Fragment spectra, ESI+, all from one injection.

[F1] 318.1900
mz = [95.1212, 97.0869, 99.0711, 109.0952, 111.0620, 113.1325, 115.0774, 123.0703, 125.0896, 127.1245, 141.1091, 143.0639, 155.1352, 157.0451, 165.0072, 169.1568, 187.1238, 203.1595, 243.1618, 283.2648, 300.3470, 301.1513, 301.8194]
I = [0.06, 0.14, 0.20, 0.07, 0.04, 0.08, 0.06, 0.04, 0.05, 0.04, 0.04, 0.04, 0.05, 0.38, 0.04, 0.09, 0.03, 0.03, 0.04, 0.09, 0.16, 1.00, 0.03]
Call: Composition C15H28NO6+; not identified further. This scan alone may not settle the call. Elutes at 448 s.

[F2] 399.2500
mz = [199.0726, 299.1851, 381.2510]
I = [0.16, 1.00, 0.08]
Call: Composition C18H40O7P+; not identified further. This scan alone may not settle the call. Elutes at 449 s.

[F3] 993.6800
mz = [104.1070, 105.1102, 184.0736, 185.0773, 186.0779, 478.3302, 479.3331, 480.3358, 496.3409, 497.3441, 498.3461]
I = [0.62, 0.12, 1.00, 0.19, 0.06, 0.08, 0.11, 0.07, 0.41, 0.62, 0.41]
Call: Best ion formula, uncertain: C48H101N2O14P2+. The selected precursor is its M+2 isotope peak. Elutes at 455 s.

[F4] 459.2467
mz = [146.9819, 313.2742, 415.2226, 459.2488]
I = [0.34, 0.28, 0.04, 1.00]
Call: Tentatively C=COP(=O)(O)OCC(O)COC(=O)CCCCCCCCCCCCCCC or a related isomer (C21H41O7P, [M+Na]+). Elutes at 457 s.
Fragment ions: 146.9819: C2H5NaO4P+; 313.2742: C19H37O3+; 415.2226: C19H37NaO6P+ loss of C2H4O; 459.2488: C21H41NaO7P+ (precursor)
Possible structures for C21H41O7P [M+Na]+ (probability): C=COP(=O)(O)OCC(O)COC(=O)CCCCCCCCCCCCCCC (25%); CCCCCCCCCCCCCCCC(=O)OCC(O)COP1(=O)OCCO1 (in silico) (10%); other (65%)

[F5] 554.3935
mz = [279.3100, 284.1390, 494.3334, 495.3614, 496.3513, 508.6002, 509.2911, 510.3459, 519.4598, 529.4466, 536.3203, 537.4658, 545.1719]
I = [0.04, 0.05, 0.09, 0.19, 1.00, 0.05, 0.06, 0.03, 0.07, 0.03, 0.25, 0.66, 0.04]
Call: Best ion formula, uncertain: C26H57N3O7P+. This scan alone may not settle the call. Elutes at 464 s.

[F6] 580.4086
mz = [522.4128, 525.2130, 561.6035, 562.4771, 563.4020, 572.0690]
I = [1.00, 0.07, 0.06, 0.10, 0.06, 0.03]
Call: Best ion formula, uncertain: C28H59N3O7P+. This scan alone may not settle the call. Elutes at 472 s.

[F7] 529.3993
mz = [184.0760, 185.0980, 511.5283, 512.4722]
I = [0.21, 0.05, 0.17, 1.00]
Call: Best ion formula, uncertain: C32H53N2O4+. This scan alone may not settle the call. Much of the strong signal is not assigned to this ion. Elutes at 474 s.

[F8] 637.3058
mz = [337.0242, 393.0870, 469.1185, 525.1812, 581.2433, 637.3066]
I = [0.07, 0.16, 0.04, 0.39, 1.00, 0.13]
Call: Best ion formula, uncertain: C33H51O8P2+. This ion alone may not settle the call. Elutes at 477 s.
Fragment ions: 337.0242: C11H15O8P2+; 393.0870: C15H23O8P2+; 469.1185: C21H27O8P2+; 525.1812: C25H35O8P2+; 581.2433: C29H43O8P2+ loss of C4H8; 637.3066: C33H51O8P2+ (precursor)

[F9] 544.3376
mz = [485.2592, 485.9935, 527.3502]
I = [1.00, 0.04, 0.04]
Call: Composition C26H52NNaO7P+; not identified further. This scan alone may not settle the call. Elutes at 477 s.

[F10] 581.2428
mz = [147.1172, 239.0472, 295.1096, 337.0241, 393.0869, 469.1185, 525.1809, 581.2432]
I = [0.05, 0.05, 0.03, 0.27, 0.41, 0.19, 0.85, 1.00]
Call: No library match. Tentative formulas, best first: C30H37N4O6S+ (score 0.09, explains 100%). Precursor loses C4H8 to 525.1809. By mass alone: 147.1172 C11H15+. Elutes at 481 s.

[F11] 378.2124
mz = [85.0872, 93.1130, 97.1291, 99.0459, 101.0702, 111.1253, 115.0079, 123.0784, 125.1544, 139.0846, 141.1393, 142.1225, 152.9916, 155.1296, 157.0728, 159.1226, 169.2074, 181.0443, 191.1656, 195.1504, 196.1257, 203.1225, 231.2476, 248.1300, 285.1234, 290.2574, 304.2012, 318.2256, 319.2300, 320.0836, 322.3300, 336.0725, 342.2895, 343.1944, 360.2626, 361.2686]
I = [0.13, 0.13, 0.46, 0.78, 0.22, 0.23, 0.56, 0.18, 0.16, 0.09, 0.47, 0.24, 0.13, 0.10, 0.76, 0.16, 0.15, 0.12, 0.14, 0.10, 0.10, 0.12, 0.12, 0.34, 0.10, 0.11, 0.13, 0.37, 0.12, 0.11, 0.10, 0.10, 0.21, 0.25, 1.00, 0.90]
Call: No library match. No formula scored well. By mass alone: 142.1225 C8H16NO+, 141.1393 C8H17N2+. Elutes at 485 s.

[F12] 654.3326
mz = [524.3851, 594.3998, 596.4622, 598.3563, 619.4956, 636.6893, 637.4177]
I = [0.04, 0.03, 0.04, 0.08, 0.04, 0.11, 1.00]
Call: Best ion formula, uncertain: C33H54NO8P2+. This scan alone may not settle the call. Much of the strong signal is not assigned to this ion. Elutes at 489 s.

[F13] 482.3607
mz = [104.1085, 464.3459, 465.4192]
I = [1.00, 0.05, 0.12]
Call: Composition C24H53NO6P+; not identified further. This scan alone may not settle the call. Elutes at 498 s.

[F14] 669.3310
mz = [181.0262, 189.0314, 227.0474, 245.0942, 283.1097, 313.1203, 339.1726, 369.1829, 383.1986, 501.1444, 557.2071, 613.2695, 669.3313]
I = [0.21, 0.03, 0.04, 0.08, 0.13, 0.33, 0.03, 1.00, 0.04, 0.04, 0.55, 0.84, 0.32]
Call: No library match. Tentative formulas, best first: C41H46N2NaO5+ (score 0.16, explains 100%). Precursor loses C4H8 to 613.2695. Elutes at 498 s.

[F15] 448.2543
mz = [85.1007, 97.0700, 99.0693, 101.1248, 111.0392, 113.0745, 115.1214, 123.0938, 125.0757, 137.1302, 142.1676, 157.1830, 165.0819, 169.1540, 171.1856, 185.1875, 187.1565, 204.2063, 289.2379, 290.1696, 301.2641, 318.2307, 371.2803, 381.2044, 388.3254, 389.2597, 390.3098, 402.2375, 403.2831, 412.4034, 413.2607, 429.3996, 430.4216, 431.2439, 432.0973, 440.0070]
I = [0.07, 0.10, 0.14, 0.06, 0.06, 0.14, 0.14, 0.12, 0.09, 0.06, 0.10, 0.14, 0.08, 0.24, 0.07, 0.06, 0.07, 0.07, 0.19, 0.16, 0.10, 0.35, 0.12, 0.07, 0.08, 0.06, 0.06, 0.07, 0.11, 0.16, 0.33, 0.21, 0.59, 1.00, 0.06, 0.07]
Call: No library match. No formula scored well. By mass alone: 171.1856 C10H23N2+, 85.1007 C6H13+. Elutes at 500 s.

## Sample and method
Sample origin: Homo sapiens
Acquired on: LTQ Velos ETD
Study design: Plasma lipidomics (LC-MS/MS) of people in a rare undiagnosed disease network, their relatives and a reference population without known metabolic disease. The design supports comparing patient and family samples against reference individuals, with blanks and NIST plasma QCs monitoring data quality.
Material: blood plasma
Clinical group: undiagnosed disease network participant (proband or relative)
Method: LC-MS/MS lipidomics positive mode
Project: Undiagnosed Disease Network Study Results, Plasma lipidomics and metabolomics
